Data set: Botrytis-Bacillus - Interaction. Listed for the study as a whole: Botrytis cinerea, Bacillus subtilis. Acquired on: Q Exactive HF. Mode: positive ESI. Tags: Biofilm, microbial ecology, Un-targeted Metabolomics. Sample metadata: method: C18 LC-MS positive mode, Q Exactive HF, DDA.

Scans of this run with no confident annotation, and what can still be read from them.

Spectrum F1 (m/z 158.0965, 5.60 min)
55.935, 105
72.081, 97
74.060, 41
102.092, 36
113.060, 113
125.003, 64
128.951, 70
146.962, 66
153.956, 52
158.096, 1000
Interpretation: Tentative composition C11H12N+. Possibly formed in the source.

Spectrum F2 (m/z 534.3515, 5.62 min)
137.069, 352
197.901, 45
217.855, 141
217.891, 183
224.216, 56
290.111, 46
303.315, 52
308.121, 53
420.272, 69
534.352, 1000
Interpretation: Composition C27H49N3NaO6+; not identified further. Another ion of the same compound would help confirm this.

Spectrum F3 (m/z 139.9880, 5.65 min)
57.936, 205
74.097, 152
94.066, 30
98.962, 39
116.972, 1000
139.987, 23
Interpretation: Reads as inorganic or metal-containing ion. Estimated probability 0.80.

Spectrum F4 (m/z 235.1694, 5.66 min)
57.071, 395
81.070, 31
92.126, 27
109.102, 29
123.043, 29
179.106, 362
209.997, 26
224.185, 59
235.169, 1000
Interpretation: Likely 3,5-Ditert-butyl-4-hydroxybenzaldehyde, CC(C)(C)c1cc(C=O)cc(C(C)(C)C)c1O (C15H22O2, [M+H]+). Estimated probability 0.87.
Ranked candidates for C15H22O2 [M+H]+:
3,5-Ditert-butyl-4-hydroxybenzaldehyde, CC(C)(C)c1cc(C=O)cc(C(C)(C)C)c1O: 87%
3,5-Di-tert-butylsalicylaldehyde, CC(C)(C)c1cc(C=O)c(O)c(C(C)(C)C)c1: 6%
not listed: 7%
Peaks:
57.071 C4H9+ (piece *C(C)(C)C)
81.070 C6H9+ loss of C9H14O2
109.102 C8H13+ loss of C7H10O2
123.043 C7H7O2+ loss of C8H16
179.106 C11H15O2+ (piece *c1cc(C=O)cc(C(C)(C)C)c1O)
235.169 C15H23O2+ (precursor)

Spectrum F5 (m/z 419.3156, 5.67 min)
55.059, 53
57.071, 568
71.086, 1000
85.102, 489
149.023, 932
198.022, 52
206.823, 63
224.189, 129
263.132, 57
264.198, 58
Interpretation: Likely formula C26H42O4 ([M+H]+, ion C26H43O4+). Estimated probability 0.97.
Ranked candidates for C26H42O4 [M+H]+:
Diisononyl phthalate, CC(C)CCCCCCOC(=O)c1ccccc1C(=O)OCCCCCCC(C)C: 30%
Bis(3,5,5-trimethylhexyl) phthalate, CC(CCOC(=O)c1ccccc1C(=O)OCCC(C)CC(C)(C)C)CC(C)(C)C: 5%
bis(2,4-dimethylheptyl) benzene-1,2-dicarboxylate, CCCC(C)CC(C)COC(=O)c1ccccc1C(=O)OCC(C)CC(C)CCC: 3%
not listed: 62%
Peaks:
57.071 C4H9+
71.086 C5H11+
85.102 C6H13+
149.023 C8H5O3+

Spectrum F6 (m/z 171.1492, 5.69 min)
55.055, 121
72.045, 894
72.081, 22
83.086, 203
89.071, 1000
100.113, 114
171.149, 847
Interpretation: Likely formula C9H18N2O ([M+H]+, ion C9H19N2O+). Estimated probability 0.90.
Ranked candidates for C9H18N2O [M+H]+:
3-Cyclohexyl-1,1-dimethylurea, CN(C)C(=O)NC1CCCCC1: 28%
not listed: 72%
Peaks:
55.055 C4H7+ loss of C5H12N2O
72.045 C3H6NO+ loss of C6H13N
83.086 C6H11+ loss of C3H8N2O
89.071 C3H9N2O+ loss of C6H10
100.113 C6H14N+ loss of C3H5NO
171.149 C9H19N2O+ (precursor)

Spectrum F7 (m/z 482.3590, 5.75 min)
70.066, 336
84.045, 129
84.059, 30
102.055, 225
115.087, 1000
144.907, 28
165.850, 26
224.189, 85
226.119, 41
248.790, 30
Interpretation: Tentative composition C26H48N3O5+. Estimated probability 0.81.
Peaks:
70.066 C4H8N+
84.045 C4H6NO+
102.055 C4H8NO2+
115.087 C5H11N2O+
226.119 C10H16N3O3+

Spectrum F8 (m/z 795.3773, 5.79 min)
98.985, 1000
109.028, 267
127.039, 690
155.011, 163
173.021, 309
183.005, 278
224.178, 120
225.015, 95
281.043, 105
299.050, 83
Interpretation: Tentative composition C33H64O19P+. Estimated probability 0.54.
Peaks:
98.985 H4O4P+
109.028 C6H5O2+
127.039 C6H7O3+
155.011 C3H8O5P+
173.021 C3H10O6P+
183.005 C4H8O6P+
281.043 C9H14O8P+

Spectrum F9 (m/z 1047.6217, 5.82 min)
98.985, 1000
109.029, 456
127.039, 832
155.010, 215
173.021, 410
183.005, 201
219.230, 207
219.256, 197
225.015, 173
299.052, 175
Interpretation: Tentative composition C50H96O20P+. Estimated probability 0.70.
Ranked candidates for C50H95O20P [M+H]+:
CCCCCCCCCCCCCCCC(=O)OCC(COC1OC(COC2OC(COP(=O)(O)OCC(O)CO)C(O)C(O)C2O)C(O)C(O)C1O)OC(=O)CCCCCCCCCCCCCCC: 13%
not listed: 87%
Peaks:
98.985 H4O4P+
109.029 C6H5O2+
127.039 C6H7O3+
155.010 C3H8O5P+
173.021 C3H10O6P+
183.005 C4H8O6P+
299.052 C9H16O9P+

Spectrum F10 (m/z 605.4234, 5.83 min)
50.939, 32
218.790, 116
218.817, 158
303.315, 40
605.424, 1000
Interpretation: Composition C30H62NaO10+; not identified further. Another ion of the same compound would help confirm this.

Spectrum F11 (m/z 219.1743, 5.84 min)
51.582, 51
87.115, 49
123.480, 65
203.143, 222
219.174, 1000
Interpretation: Composition C15H23O+; not identified further. This scan alone may not settle the call. Estimated probability 0.97.
Ranked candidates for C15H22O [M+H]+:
2-[1-methyl-2,4-bis(prop-1-en-2-yl)cyclohexyl]ethenone, C=C(C)C1CCC(C)(C=C=O)C(C(=C)C)C1: 11%
2,2,3,4,5,6,7-heptamethyl-4H-1-benzofuran, CC1=C2OC(C)(C)C(C)=C2C(C)C(C)=C1C: 8%
C=C(C)C1(CCC=C=O)CCC(C)=CC1C: 7%
not listed: 74%
Peaks:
203.143 C14H19O+ loss of CH4
219.174 C15H23O+ (precursor)

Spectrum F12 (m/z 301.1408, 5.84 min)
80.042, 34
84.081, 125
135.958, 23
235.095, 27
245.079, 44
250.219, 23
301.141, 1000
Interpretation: Tentative composition C14H17N6O2+. Estimated probability 0.62.
Peaks:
84.081 C5H10N+
245.079 C10H9N6O2+ loss of C4H8
301.141 C14H17N6O2+ (precursor)

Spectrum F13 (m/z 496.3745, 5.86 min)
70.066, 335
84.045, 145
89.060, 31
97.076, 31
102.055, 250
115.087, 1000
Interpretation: Tentative composition C27H50N3O5+. Estimated probability 0.62.
Peaks:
70.066 C4H8N+
84.045 C4H6NO+
102.055 C4H8NO2+
115.087 C5H11N2O+

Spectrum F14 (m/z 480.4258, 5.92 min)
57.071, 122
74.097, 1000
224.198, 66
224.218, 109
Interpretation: Tentative composition C26H58NO6+. This scan alone may not settle the call. Estimated probability 0.85.
Peaks:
57.071 C4H9+

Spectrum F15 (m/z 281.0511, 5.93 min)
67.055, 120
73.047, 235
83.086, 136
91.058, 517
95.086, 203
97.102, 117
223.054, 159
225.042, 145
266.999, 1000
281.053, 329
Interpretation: Reads as siloxane background ion. Estimated probability 0.95.

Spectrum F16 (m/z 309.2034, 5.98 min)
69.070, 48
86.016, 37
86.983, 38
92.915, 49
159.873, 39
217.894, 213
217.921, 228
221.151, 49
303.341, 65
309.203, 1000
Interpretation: Tentative composition C16H30NaO4+. This scan alone may not settle the call.

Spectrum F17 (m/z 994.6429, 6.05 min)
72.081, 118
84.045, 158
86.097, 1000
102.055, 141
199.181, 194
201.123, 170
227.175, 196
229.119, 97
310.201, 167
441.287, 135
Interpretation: Likely formula C50H87N7O13 ([M+H]+, ion C50H88N7O13+). Likely class: Peptidomimetics. Estimated probability 0.95.
Ranked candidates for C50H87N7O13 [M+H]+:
CCCCCCCCCC1CC(=O)NC(CCC(=O)O)C(=O)NC(CC(C)C)C(=O)NC(CC(C)C)C(=O)NC(C(C)C)C(=O)NC(CC(=O)O)C(=O)NC(CC(C)C)C(=O)NC(CC(C)C)C(=O)O1: 23%
Lipopeptide NO, CC(C)CCCCCCC1CC(=O)NC(CCC(=O)O)C(=O)NC(CC(C)C)C(=O)NC(CC(C)C)C(=O)NC(C(C)C)C(=O)NC(CC(=O)O)C(=O)NC(CC(C)C)C(=O)NC(CC(C)C)C(=O)O1: 20%
not listed: 57%
Peaks:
72.081 C4H10N+
84.045 C4H6NO+
86.097 C5H12N+
102.055 C4H8NO2+
199.181 C11H23N2O+
201.123 C9H17N2O3+
227.175 C12H23N2O2+
310.201 C17H28NO4+

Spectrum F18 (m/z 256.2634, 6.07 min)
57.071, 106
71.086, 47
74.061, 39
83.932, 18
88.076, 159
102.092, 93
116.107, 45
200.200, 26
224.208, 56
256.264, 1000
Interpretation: Likely Palmitamide, CCCCCCCCCCCCCCCC(N)=O or a close isomer (C16H33NO, [M+H]+). Likely class: Fatty Acyls. Estimated probability 0.84.
Ranked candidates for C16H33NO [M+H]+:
Palmitamide, CCCCCCCCCCCCCCCC(N)=O: 84%
not listed: 16%
Peaks:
57.071 C4H9+ loss of C12H25NO
71.086 C5H11+ loss of C11H23NO
74.061 C3H8NO+ loss of C13H26
88.076 C4H10NO+ loss of C12H24
102.092 C5H12NO+ loss of C11H22
116.107 C6H14NO+ loss of C10H20
200.200 C12H26NO+ loss of C4H8
256.264 C16H34NO+ (precursor)

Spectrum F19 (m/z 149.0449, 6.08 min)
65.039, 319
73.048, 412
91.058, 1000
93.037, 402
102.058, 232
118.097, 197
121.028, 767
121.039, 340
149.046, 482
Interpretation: Fragments with one fitting formula: 121.039 C6H5N2O+. Formula: undetermined. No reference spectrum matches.

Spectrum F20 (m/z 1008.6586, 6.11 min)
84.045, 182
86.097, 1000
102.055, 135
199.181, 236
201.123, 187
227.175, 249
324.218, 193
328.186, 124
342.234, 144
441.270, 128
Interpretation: Likely formula C51H89N7O13 ([M+H]+, ion C51H90N7O13+). Estimated probability 0.99.
Ranked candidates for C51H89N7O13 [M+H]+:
Surfactin A, CC(C)CCCCCCCC1CC(=O)NC(CCC(=O)O)C(=O)NC(CC(C)C)C(=O)NC(CC(C)C)C(=O)NC(C(C)C)C(=O)NC(CC(=O)O)C(=O)NC(CC(C)C)C(=O)NC(CC(C)C)C(=O)O1: 30%
CCC(C)CCCCCCC1CC(=O)NC(CCC(=O)O)C(=O)NC(CC(C)C)C(=O)NC(CC(C)C)C(=O)NC(C(C)C)C(=O)NC(CC(=O)O)C(=O)NC(CC(C)C)C(=O)NC(C(C)CC)C(=O)O1: 16%
CCC(C)CCCCCCC1CC(=O)NC(CCC(=O)O)C(=O)NC(CC(C)C)C(=O)NC(CC(C)C)C(=O)NC(C(C)C)C(=O)NC(CC(=O)O)C(=O)NC(CC(C)C)C(=O)NC(CC(C)C)C(=O)O1: 16%
CCC(C)C1NC(=O)C(CC(C)C)NC(=O)C(CC(=O)O)NC(=O)C(C(C)C)NC(=O)C(CC(C)C)NC(=O)C(CC(C)C)NC(=O)C(CCC(=O)O)NC(=O)CC(CCCCCCCC(C)C)OC1=O: 13%
not listed: 25%
Peaks:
84.045 C4H6NO+
86.097 C5H12N+
102.055 C4H8NO2+
199.181 C11H23N2O+
201.123 C9H17N2O3+
227.175 C12H23N2O2+
328.186 C15H26N3O5+
342.234 C12H32N5O6+

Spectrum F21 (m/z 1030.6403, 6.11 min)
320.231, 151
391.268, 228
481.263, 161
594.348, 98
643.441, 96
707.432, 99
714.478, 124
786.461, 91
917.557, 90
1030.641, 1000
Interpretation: Likely formula C51H89N7O13 ([M+Na]+, ion C51H89N7NaO13+). Estimated probability 0.99.
Ranked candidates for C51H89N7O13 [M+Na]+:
Surfactin A, CC(C)CCCCCCCC1CC(=O)NC(CCC(=O)O)C(=O)NC(CC(C)C)C(=O)NC(CC(C)C)C(=O)NC(C(C)C)C(=O)NC(CC(=O)O)C(=O)NC(CC(C)C)C(=O)NC(CC(C)C)C(=O)O1: 17%
CCC(C)C1NC(=O)C(CC(C)C)NC(=O)C(CC(=O)O)NC(=O)C(C(C)C)NC(=O)C(CC(C)C)NC(=O)C(CC(C)C)NC(=O)C(CCC(=O)O)NC(=O)CC(CCCCCCCC(C)C)OC1=O: 8%
CCC(C)CCCCCCC1CC(=O)NC(CCC(=O)O)C(=O)NC(CC(C)C)C(=O)NC(CC(C)C)C(=O)NC(C(C)C)C(=O)NC(CC(=O)O)C(=O)NC(CC(C)C)C(=O)NC(CC(C)C)C(=O)O1: 8%
CCC(C)CCCCCCC1CC(=O)NC(CCC(=O)O)C(=O)NC(CC(C)C)C(=O)NC(CC(C)C)C(=O)NC(C(C)C)C(=O)NC(CC(=O)O)C(=O)NC(CC(C)C)C(=O)NC(C(C)CC)C(=O)O1: 6%
Gageostatin C, CCC(C)CC(C)CCCC=CC(=O)NC(CCC(=O)O)C(=O)NC(CC(C)C)C(=O)NC(CC(C)C)C(=O)NC(C(=O)NC(CC(=O)O)C(=O)NC(CC(C)C)C(=O)NC(CC(C)C)C(=O)O)C(C)C: 3%
not listed: 58%
Peaks:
917.557 C45H78N6NaO12+ loss of C6H11NO
1030.641 C51H89N7NaO13+ (precursor)

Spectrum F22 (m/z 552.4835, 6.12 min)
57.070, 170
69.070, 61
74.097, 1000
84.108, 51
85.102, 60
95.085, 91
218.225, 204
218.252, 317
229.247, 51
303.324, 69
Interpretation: Tentative composition C30H66NO7+. The call may need more than this one scan. Estimated probability 0.69.
Peaks:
57.070 C4H9+
69.070 C5H9+
85.102 C6H13+
95.085 C7H11+

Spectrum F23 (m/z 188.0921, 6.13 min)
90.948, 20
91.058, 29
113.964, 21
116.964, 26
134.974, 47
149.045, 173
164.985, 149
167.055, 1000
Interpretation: Reads as siloxane background ion. Estimated probability 0.95.

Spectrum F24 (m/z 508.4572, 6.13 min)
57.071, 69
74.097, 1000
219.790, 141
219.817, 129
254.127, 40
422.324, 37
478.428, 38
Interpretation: Fragments with one fitting formula: 74.097 C4H12N+, 57.071 C4H9+. Formula: undetermined. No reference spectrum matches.

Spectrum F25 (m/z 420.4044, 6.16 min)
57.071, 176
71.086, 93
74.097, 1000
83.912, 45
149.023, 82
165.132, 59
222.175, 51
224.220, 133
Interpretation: Fragments with one fitting formula: 74.097 C4H12N+, 71.086 C5H11+. Formula: undetermined. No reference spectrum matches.

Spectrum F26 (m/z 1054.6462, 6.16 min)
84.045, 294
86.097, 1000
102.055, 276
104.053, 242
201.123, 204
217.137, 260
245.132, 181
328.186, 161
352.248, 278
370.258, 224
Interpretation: Fragments with one fitting formula: 102.055 C4H8NO2+, 86.097 C5H12N+, 84.045 C4H6NO+. Possible markers: 86.097 (leucine or isoleucine immonium), 84.045 (glutamate or glutamine fragment). Formula: undetermined. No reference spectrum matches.

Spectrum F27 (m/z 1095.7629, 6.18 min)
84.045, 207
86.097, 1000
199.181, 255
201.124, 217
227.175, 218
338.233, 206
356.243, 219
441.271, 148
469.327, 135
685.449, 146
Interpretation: Tentative composition C56H103N8O13+. Estimated probability 0.69.
Peaks:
84.045 C4H6NO+
86.097 C5H12N+
199.181 C11H23N2O+
201.124 C9H17N2O3+
227.175 C12H23N2O2+
338.233 C19H32NO4+
356.243 C19H34NO5+
469.327 C25H45N2O6+

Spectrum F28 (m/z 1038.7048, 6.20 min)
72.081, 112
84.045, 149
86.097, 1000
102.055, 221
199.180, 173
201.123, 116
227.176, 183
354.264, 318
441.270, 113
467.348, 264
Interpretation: Tentatively CC(C)CCCCCCCCCCCC(=O)NC(CCC(=O)O)C(=O)NC(CC(C)C)C(=O)NC(CC(C)C)C(=O)NC(C(=O)NC(CC(=O)O)C(=O)NC(CC(C)C)C(=O)NC(CC(C)C)C(=O)O)C(C)C or a related isomer (C53H95N7O13, [M+H]+). Estimated probability 0.51.
Ranked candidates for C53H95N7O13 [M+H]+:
CC(C)CCCCCCCCCCCC(=O)NC(CCC(=O)O)C(=O)NC(CC(C)C)C(=O)NC(CC(C)C)C(=O)NC(C(=O)NC(CC(=O)O)C(=O)NC(CC(C)C)C(=O)NC(CC(C)C)C(=O)O)C(C)C: 24%
CCCCCCCCCCCCCCC(=O)NC(CCC(=O)O)C(=O)NC(CC(C)C)C(=O)NC(CC(C)C)C(=O)NC(C(=O)NC(CC(=O)O)C(=O)NC(CC(C)C)C(=O)NC(CC(C)C)C(=O)O)C(C)C (in silico): 3%
not listed: 73%
Peaks:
72.081 C4H10N+
84.045 C4H6NO+
86.097 C5H12N+
102.055 C4H8NO2+
199.180 C11H23N2O+
201.123 C9H17N2O3+
227.176 C12H23N2O2+
354.264 C20H36NO4+
467.348 C26H47N2O5+

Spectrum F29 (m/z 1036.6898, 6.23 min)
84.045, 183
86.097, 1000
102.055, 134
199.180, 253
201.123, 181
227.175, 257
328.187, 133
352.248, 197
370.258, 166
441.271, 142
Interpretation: Likely formula C53H93N7O13 ([M+H]+, ion C53H94N7O13+). Estimated probability 1.00.
Ranked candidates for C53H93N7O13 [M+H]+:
Surfactin C, CC(C)CCCCCCCCCC1CC(O)=NC(CCC(=O)O)C(O)=NC(CC(C)C)C(O)=NC(CC(C)C)C(O)=NC(C(C)C)C(O)=NC(CC(=O)O)C(O)=NC(CC(C)C)C(O)=NC(CC(C)C)C(=O)O1: 30%
CCCCCCCCCCCCC1CC(=O)NC(CCC(=O)O)C(=O)NC(CC(C)C)C(=O)NC(CC(C)C)C(=O)NC(C(C)C)C(=O)NC(CC(=O)O)C(=O)NC(CC(C)C)C(=O)NC(CC(C)C)C(=O)O1: 15%
CC(C)CCCCCCCCCCC1OC(=O)C(CC(C)C)NC(=O)C(CC(C)C)NC(=O)C(CC(=O)O)NC(=O)C(C(C)C)NC(=O)C(CC(C)C)NC(=O)C(CC(C)C)NC(=O)C(CCC(=O)O)NC1=O: 7%
CCC(C)CCCCCCCCC1CC(O)=NC(CCC(=O)O)C(O)=NC(CC(C)C)C(O)=NC(CC(C)C)C(O)=NC(C(C)C)C(O)=NC(CC(=O)O)C(O)=NC(CC(C)C)C(O)=NC(CC(C)C)C(=O)O1: 6%
CCC(C)CCCCCCCCC1CC(=O)NC(CCC(=O)O)C(=O)NC(CC(C)C)C(=O)NC(CC(C)C)C(=O)NC(C(C)C)C(=O)NC(CC(=O)O)C(=O)NC(CC(C)C)C(=O)NC(C(C)CC)C(=O)O1: 5%
not listed: 37%
Peaks:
84.045 C4H6NO+
86.097 C5H12N+
102.055 C4H8NO2+
199.180 C11H23N2O+
201.123 C9H17N2O3+
227.175 C12H23N2O2+
328.187 C15H26N3O5+
352.248 C20H34NO4+
370.258 C20H36NO5+

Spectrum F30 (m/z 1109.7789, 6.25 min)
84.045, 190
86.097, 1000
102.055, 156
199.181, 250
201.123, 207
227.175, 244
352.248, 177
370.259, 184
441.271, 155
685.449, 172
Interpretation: Likely formula C57H101N7O13 ([M+NH4]+, ion C57H105N8O13+). Likely class: Peptidomimetics. Estimated probability 0.89.
Peaks:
84.045 C4H6NO+
86.097 C5H12N+
102.055 C4H8NO2+
199.181 C11H23N2O+
201.123 C9H17N2O3+
227.175 C12H23N2O2+
352.248 C20H34NO4+
370.259 C20H36NO5+

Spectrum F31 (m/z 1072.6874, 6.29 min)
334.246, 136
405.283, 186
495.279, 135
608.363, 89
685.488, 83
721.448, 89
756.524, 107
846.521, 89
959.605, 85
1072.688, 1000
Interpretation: Tentatively CC(C)CCCCCCCCCCC1CC(O)=NC(CCC(=O)O)C(O)=NC(CC(C)C)C(O)=NC(CC(C)C)C(O)=NC(CC(C)C)C(O)=NC(CC(=O)O)C(O)=NC(CC(C)C)C(O)=NC(C(C)C)C(=O)O1 or a related isomer (C54H95N7O13, [M+Na]+). Estimated probability 0.51.

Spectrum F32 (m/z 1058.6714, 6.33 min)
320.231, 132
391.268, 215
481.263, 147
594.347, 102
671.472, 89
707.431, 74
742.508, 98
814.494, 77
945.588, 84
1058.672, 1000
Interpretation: Likely formula C53H93N7O13 ([M+Na]+, ion C53H93N7NaO13+). Estimated probability 0.98.
Ranked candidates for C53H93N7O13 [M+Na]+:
Surfactin C, CC(C)CCCCCCCCCC1CC(O)=NC(CCC(=O)O)C(O)=NC(CC(C)C)C(O)=NC(CC(C)C)C(O)=NC(C(C)C)C(O)=NC(CC(=O)O)C(O)=NC(CC(C)C)C(O)=NC(CC(C)C)C(=O)O1: 18%
CC(C)CCCCCCCCCCC1OC(=O)C(CC(C)C)NC(=O)C(CC(C)C)NC(=O)C(CC(=O)O)NC(=O)C(C(C)C)NC(=O)C(CC(C)C)NC(=O)C(CC(C)C)NC(=O)C(CCC(=O)O)NC1=O: 10%
CCCCCCCCCCCCC1CC(=O)NC(CCC(=O)O)C(=O)NC(CC(C)C)C(=O)NC(CC(C)C)C(=O)NC(C(C)C)C(=O)NC(CC(=O)O)C(=O)NC(CC(C)C)C(=O)NC(CC(C)C)C(=O)O1: 7%
CCC(C)CCCCCCCCC1CC(O)=NC(CCC(=O)O)C(O)=NC(CC(C)C)C(O)=NC(CC(C)C)C(O)=NC(C(C)C)C(O)=NC(CC(=O)O)C(O)=NC(CC(C)C)C(O)=NC(CC(C)C)C(=O)O1: 6%
CCC(C)CCCCCCCCC1CC(=O)NC(CCC(=O)O)C(=O)NC(CC(C)C)C(=O)NC(CC(C)C)C(=O)NC(C(C)C)C(=O)NC(CC(=O)O)C(=O)NC(CC(C)C)C(=O)NC(C(C)CC)C(=O)O1: 5%
not listed: 54%
Peaks:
945.588 C47H82N6NaO12+ loss of C6H11NO
1058.672 C53H93N7NaO13+ (precursor)

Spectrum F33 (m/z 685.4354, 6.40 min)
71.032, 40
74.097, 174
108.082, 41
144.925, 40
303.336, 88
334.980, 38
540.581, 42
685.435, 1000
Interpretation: Composition C42H63NaO4P+; not identified further. Another ion of the same compound would help confirm this.

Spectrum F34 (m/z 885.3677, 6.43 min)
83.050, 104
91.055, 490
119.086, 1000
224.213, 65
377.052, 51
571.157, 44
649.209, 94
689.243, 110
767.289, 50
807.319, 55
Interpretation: Fragments with one fitting formula: 119.086 C9H11+, 91.055 C7H7+, 83.050 C5H7O+. Possible markers: 91.055 (benzyl or tropylium). Formula: undetermined. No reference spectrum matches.
